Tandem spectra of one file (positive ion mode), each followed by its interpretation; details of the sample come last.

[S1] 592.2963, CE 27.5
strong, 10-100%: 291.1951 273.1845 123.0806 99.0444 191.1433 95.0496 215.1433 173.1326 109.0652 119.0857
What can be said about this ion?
Tentative composition C27H46NO13+.
Annotated peaks: 291.1951 C18H27O3+; 273.1845 C18H25O2+; 215.1433 C15H19O+; 191.1433 C13H19O+; 173.1326 C13H17+; 123.0806 C8H11O+; 119.0857 C9H11+; 109.0652 C7H9O+; 99.0444 C5H7O2+; 95.0496 C6H7O+

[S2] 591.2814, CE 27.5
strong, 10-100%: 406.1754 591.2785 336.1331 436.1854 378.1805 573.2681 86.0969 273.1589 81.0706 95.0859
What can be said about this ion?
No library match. No confident formula. Fragments with one fitting formula: 95.0859 C7H11+, 86.0969 C5H12N+. Often a marker: 86.0969 (leucine or isoleucine immonium); isomers are possible.

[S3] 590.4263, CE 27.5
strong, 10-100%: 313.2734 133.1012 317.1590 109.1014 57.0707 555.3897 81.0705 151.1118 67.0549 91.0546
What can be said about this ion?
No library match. Candidate ion formulas, none certain: C31H60NO9+ 0.64. Assuming C31H60NO9+: peaks explained: 555.3897 C31H55O8+, 317.1590 C15H25O7+, 313.2734 C19H37O3+, 151.1118 C10H15O+, 133.1012 C10H13+, 109.1014 C8H13+, 91.0546 C7H7+, 81.0705 C6H9+, 67.0549 C5H7+, 57.0707 C4H9+. Mass differences fit H2O + NH3 to 555.3897.

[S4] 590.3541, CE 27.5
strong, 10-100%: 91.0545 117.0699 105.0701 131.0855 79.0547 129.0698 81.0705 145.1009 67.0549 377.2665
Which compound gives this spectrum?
Tentative composition C29H52NO11+.
Annotated peaks: 145.1009 C11H13+; 131.0855 C10H11+; 129.0698 C10H9+; 117.0699 C9H9+; 105.0701 C8H9+; 91.0545 C7H7+; 81.0705 C6H9+; 79.0547 C6H7+; 67.0549 C5H7+

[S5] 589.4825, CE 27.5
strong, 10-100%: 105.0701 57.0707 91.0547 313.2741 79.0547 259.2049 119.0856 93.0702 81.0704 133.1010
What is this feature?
Likely formula C37H64O5 ([M+H]+, ion C37H65O5+). Class: Glycerolipids.
Annotated peaks: 313.2741 C19H37O3+; 259.2049 C18H27O+; 133.1010 C10H13+; 119.0856 C9H11+; 105.0701 C8H9+; 93.0702 C7H9+; 91.0547 C7H7+; 81.0704 C6H9+; 79.0547 C6H7+; 57.0707 C4H9+

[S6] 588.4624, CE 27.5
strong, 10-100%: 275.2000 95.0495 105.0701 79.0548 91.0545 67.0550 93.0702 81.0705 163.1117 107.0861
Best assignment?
Tentative composition C36H62NO5+.
Annotated peaks: 275.2000 C18H27O2+; 163.1117 C11H15O+; 107.0861 C8H11+; 105.0701 C8H9+; 95.0495 C6H7O+; 93.0702 C7H9+; 91.0545 C7H7+; 81.0705 C6H9+; 79.0548 C6H7+; 67.0550 C5H7+

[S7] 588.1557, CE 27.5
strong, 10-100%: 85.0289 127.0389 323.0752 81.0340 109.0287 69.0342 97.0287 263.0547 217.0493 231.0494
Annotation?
Tentative composition C24H30NO16+.
Annotated peaks: 263.0547 C13H11O6+; 231.0494 C9H11O7+; 217.0493 C12H9O4+; 127.0389 C6H7O3+; 109.0287 C6H5O2+; 97.0287 C5H5O2+; 85.0289 C4H5O2+; 81.0340 C5H5O+; 69.0342 C4H5O+

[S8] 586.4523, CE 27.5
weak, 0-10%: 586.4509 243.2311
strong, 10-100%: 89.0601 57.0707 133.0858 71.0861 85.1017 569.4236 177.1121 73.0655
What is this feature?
[M+NH4]+ of C29H60O10; a weak lead is CCCCCCCCCCCOCCOCCOCCOCCOCCOCCOCCOCCOCCO or something close to it. Class: Organooxygen compounds.
Annotated peaks: 586.4509 C29H64NO10+ precursor; 243.2311 C15H31O2+; 177.1121 C8H17O4+; 133.0858 C6H13O3+; 89.0601 C4H9O2+; 85.1017 C6H13+; 73.0655 C4H9O+; 71.0861 C5H11+; 57.0707 C4H9+
Chance of each structure for C29H60O10 [M+NH4]+: CCCCCCCCCCCOCCOCCOCCOCCOCCOCCOCCOCCOCCO: 0.61; not listed: 0.39

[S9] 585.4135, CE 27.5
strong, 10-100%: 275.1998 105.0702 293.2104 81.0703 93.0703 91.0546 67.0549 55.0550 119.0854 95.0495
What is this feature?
Composition C36H57O6+; not identified further.
Annotated peaks: 293.2104 C18H29O3+; 119.0854 C9H11+; 105.0702 C8H9+; 95.0495 C6H7O+; 93.0703 C7H9+; 91.0546 C7H7+; 81.0703 C6H9+; 67.0549 C5H7+; 55.0550 C4H7+

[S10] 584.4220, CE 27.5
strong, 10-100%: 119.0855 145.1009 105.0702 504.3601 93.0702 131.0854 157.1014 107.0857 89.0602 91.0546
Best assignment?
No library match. No confident formula. Fragments with one fitting formula: 157.1014 C12H13+, 145.1009 C11H13+, 131.0854 C10H11+, 119.0855 C9H11+, 107.0857 C8H11+, 105.0702 C8H9+, 93.0702 C7H9+, 91.0546 C7H7+, 89.0602 C4H9O2+. Often a marker: 91.0546 (benzyl or tropylium), 89.0602 (polyethylene glycol unit); isomers are possible.

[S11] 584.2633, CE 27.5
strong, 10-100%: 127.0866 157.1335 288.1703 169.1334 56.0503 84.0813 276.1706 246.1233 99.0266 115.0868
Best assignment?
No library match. No confident formula. Fragments with one fitting formula: 169.1334 C9H17N2O+, 157.1335 C8H17N2O+, 127.0866 C6H11N2O+, 115.0868 C5H11N2O+, 84.0813 C5H10N+. Often a marker: 84.0813 (lysine or pipecolate immonium); isomers are possible.

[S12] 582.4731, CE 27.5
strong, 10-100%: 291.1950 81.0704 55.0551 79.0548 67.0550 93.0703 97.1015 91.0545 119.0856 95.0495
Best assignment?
Likely formula C34H60O6 ([M+NH4]+, ion C34H64NO6+).
Annotated peaks: 291.1950 C18H27O3+; 119.0856 C9H11+; 97.1015 C7H13+; 95.0495 C6H7O+; 93.0703 C7H9+; 91.0545 C7H7+; 81.0704 C6H9+; 79.0548 C6H7+; 67.0550 C5H7+; 55.0551 C4H7+

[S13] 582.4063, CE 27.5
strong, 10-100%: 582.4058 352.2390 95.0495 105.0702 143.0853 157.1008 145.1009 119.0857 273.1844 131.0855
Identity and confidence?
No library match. No confident formula. Fragments with one fitting formula: 157.1008 C12H13+, 145.1009 C11H13+, 143.0853 C11H11+, 131.0855 C10H11+, 119.0857 C9H11+, 105.0702 C8H9+, 95.0495 C6H7O+.

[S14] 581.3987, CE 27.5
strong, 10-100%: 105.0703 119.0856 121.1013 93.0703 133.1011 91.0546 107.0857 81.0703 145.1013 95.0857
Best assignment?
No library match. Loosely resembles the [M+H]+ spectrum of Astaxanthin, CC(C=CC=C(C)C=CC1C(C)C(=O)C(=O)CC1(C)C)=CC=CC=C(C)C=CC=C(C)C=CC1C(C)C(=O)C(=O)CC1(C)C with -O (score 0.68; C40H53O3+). No confident formula. Fragments with one fitting formula: 145.1013 C11H13+, 133.1011 C10H13+, 121.1013 C9H13+, 119.0856 C9H11+, 107.0857 C8H11+, 105.0703 C8H9+, 95.0857 C7H11+, 93.0703 C7H9+, 91.0546 C7H7+, 81.0703 C6H9+. Often a marker: 91.0546 (benzyl or tropylium); isomers are possible.

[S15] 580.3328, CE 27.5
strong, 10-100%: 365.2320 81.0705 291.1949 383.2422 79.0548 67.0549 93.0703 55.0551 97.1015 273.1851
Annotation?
Likely formula C27H46O12 ([M+NH4]+, ion C27H50NO12+).
Annotated peaks: 383.2422 C21H35O6+; 291.1949 C18H27O3+; 273.1851 C18H25O2+; 97.1015 C7H13+; 93.0703 C7H9+; 81.0705 C6H9+; 79.0548 C6H7+; 67.0549 C5H7+; 55.0551 C4H7+

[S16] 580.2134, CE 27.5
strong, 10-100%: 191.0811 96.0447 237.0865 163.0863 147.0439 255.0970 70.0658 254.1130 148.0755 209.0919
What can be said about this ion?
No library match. Candidate ion formulas, none certain: C26H34N3O12+ 0.33. Fragments with one fitting formula: 163.0863 C9H11N2O+, 96.0447 C5H6NO+.

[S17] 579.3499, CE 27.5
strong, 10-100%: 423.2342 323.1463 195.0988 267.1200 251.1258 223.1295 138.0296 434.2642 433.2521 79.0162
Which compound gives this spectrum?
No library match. Candidate ion formulas, none certain: C28H47N6O7+ 0.15. Fragments with one fitting formula: 138.0296 C5H4N3O2+.

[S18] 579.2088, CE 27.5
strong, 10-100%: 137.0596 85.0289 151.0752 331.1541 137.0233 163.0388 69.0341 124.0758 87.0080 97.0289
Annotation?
Tentative composition C28H35O13+.
Annotated peaks: 331.1541 C19H23O5+; 163.0388 C9H7O3+; 151.0752 C9H11O2+; 137.0596 C8H9O2+; 137.0233 C7H5O3+; 97.0289 C5H5O2+; 87.0080 C3H3O3+; 85.0289 C4H5O2+; 69.0341 C4H5O+

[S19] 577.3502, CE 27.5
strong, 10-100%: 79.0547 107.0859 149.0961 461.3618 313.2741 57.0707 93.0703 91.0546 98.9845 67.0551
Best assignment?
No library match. Candidate ion formulas, none certain: C34H50NaO6+ 0.09. Fragments with one fitting formula: 149.0961 C10H13O+, 107.0859 C8H11+, 93.0703 C7H9+, 91.0546 C7H7+, 79.0547 C6H7+. Often a marker: 91.0546 (benzyl or tropylium); isomers are possible.

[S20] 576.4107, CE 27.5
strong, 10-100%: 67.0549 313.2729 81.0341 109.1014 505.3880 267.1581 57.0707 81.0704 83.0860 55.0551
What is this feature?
Tentative composition C30H58NO9+. The call may need more than this one scan.
Annotated peaks: 313.2729 C19H37O3+; 109.1014 C8H13+; 83.0860 C6H11+; 81.0704 C6H9+; 81.0341 C5H5O+; 67.0549 C5H7+; 57.0707 C4H9+; 55.0551 C4H7+
Chance of each structure for C30H54O9 [M+NH4]+: Anapoe-X-114, CC(C)(C)CC(C)(C)c1ccc(OCCOCCOCCOCCOCCOCCOCCOCCO)cc1: 0.26; CCCCCCCCc1ccc(OCCOCCOCCOCCOCCOCCOCCOCCO)cc1: 0.05; not listed: 0.69

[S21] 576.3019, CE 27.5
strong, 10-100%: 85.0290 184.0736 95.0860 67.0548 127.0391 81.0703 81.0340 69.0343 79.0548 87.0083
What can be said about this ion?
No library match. No confident formula. Fragments with one fitting formula: 127.0391 C6H7O3+, 95.0860 C7H11+, 87.0083 C3H3O3+, 85.0290 C4H5O2+, 81.0703 C6H9+, 81.0340 C5H5O+, 79.0548 C6H7+.

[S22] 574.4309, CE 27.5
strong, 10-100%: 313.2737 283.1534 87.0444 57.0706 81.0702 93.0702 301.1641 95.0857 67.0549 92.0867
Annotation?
Tentative composition C31H60NO8+.
Annotated peaks: 313.2737 C19H37O3+; 301.1641 C15H25O6+; 283.1534 C15H23O5+; 95.0857 C7H11+; 93.0702 C7H9+; 87.0444 C4H7O2+; 81.0702 C6H9+; 67.0549 C5H7+; 57.0706 C4H9+

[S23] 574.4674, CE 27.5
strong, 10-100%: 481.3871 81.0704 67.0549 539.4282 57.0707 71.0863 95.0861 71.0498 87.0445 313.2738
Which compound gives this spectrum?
Composition C32H64NO7+; not identified further.
Annotated peaks: 313.2738 C19H37O3+; 95.0861 C7H11+; 87.0445 C4H7O2+; 81.0704 C6H9+; 71.0863 C5H11+; 71.0498 C4H7O+; 67.0549 C5H7+; 57.0707 C4H9+

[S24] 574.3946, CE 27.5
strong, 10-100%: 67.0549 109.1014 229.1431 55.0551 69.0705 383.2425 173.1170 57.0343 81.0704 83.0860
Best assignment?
Likely formula C30H52O9 ([M+NH4]+, ion C30H56NO9+).
Annotated peaks: 383.2425 C21H35O6+; 229.1431 C12H21O4+; 173.1170 C9H17O3+; 109.1014 C8H13+; 83.0860 C6H11+; 81.0704 C6H9+; 69.0705 C5H9+; 67.0549 C5H7+; 57.0343 C3H5O+; 55.0551 C4H7+

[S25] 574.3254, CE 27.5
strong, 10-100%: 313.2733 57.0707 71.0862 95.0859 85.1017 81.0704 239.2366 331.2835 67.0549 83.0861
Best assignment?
Tentatively the lipid SQMG 16:0 (C25H48O11S, [M+NH4]+).
Annotated peaks: 331.2835 C19H39O4+; 313.2733 C19H37O3+; 239.2366 C16H31O+; 95.0859 C7H11+; 85.1017 C6H13+; 83.0861 C6H11+; 81.0704 C6H9+; 71.0862 C5H11+; 67.0549 C5H7+; 57.0707 C4H9+

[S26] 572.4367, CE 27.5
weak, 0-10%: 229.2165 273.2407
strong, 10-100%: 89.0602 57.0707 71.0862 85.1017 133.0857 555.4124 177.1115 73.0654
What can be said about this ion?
[M+NH4]+ of C28H58O10; a weak lead is CCCCCCCCCCOCCOCCOCCOCCOCCOCCOCCOCCOCCO or something close to it.
Annotated peaks: 555.4124 C28H59O10+; 229.2165 C14H29O2+; 177.1115 C8H17O4+; 133.0857 C6H13O3+; 89.0602 C4H9O2+; 85.1017 C6H13+; 73.0654 C4H9O+; 71.0862 C5H11+; 57.0707 C4H9+
Chance of each structure for C28H58O10 [M+NH4]+: CCCCCCCCCCOCCOCCOCCOCCOCCOCCOCCOCCOCCO: 0.52; CC(C)CCCCCCCOCCOCCOCCOCCOCCOCCOCCOCCOCCO: 0.04; not listed: 0.44

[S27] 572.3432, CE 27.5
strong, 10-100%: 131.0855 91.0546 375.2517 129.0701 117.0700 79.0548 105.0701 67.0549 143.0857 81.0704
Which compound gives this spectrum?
Tentative composition C29H50NO10+.
Annotated peaks: 143.0857 C11H11+; 131.0855 C10H11+; 129.0701 C10H9+; 117.0700 C9H9+; 105.0701 C8H9+; 91.0546 C7H7+; 81.0704 C6H9+; 79.0548 C6H7+; 67.0549 C5H7+

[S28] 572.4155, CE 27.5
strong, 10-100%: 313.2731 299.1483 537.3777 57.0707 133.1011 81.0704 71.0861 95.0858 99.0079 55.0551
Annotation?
Tentative composition C31H58NO8+.
Annotated peaks: 537.3777 C31H53O7+; 313.2731 C19H37O3+; 299.1483 C15H23O6+; 133.1011 C10H13+; 99.0079 C4H3O3+; 95.0858 C7H11+; 81.0704 C6H9+; 71.0861 C5H11+; 57.0707 C4H9+; 55.0551 C4H7+

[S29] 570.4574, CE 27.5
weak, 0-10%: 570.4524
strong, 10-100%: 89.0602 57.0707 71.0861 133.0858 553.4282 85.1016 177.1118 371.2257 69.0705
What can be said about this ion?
[M+NH4]+ of C29H60O9; a weak lead is CCCCCCCCCCCCCOCCOCCOCCOCCOCCOCCOCCOCCO or something close to it. Class: Organooxygen compounds.
Annotated peaks: 570.4524 C29H64NO9+ precursor; 177.1118 C8H17O4+; 133.0858 C6H13O3+; 89.0602 C4H9O2+; 85.1016 C6H13+; 71.0861 C5H11+; 69.0705 C5H9+; 57.0707 C4H9+
Chance of each structure for C29H60O9 [M+NH4]+: CCCCCCCCCCCCCOCCOCCOCCOCCOCCOCCOCCOCCO: 0.41; CC(C)CCCCCCCCCCOCCOCCOCCOCCOCCOCCOCCOCCO: 0.10; not listed: 0.49

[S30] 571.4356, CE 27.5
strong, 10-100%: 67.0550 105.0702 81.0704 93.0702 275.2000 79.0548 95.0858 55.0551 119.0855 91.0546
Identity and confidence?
Tentative composition C36H59O5+.
Annotated peaks: 275.2000 C18H27O2+; 119.0855 C9H11+; 105.0702 C8H9+; 95.0858 C7H11+; 93.0702 C7H9+; 91.0546 C7H7+; 81.0704 C6H9+; 79.0548 C6H7+; 67.0550 C5H7+; 55.0551 C4H7+

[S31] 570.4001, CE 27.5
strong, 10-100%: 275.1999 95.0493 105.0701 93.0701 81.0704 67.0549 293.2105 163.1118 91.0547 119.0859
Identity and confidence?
Likely formula C31H52O8 ([M+NH4]+, ion C31H56NO8+).
Annotated peaks: 293.2105 C18H29O3+; 275.1999 C18H27O2+; 163.1118 C11H15O+; 119.0859 C9H11+; 105.0701 C8H9+; 95.0493 C6H7O+; 93.0701 C7H9+; 91.0547 C7H7+; 81.0704 C6H9+; 67.0549 C5H7+

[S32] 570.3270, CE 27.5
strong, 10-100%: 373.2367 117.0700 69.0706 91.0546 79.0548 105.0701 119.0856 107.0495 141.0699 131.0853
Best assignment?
Tentative composition C29H48NO10+.
Annotated peaks: 373.2367 C23H33O4+; 141.0699 C11H9+; 131.0853 C10H11+; 119.0856 C9H11+; 117.0700 C9H9+; 107.0495 C7H7O+; 105.0701 C8H9+; 91.0546 C7H7+; 79.0548 C6H7+; 69.0706 C5H9+

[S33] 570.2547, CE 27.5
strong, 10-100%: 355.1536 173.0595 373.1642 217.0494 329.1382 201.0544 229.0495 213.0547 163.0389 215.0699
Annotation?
Likely formula C27H36O12 ([M+NH4]+, ion C27H40NO12+).
Annotated peaks: 373.1642 C21H25O6+; 329.1382 C19H21O5+; 229.0495 C13H9O4+; 217.0494 C12H9O4+; 215.0699 C13H11O3+; 213.0547 C13H9O3+; 201.0544 C12H9O3+; 173.0595 C11H9O2+; 163.0389 C9H7O3+

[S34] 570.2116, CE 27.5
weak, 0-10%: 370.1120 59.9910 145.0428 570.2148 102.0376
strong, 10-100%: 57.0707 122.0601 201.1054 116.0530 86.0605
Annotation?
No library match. No confident formula. Fragments with one fitting formula: 122.0601 C7H8NO+, 86.0605 C4H8NO+.

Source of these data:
Species named by the depositors: Alsophila spinulosa
MS platform: Q Exactive
Project: Reference metabolome of Alsophila spinulosa, several tissues, redundant spectra removed
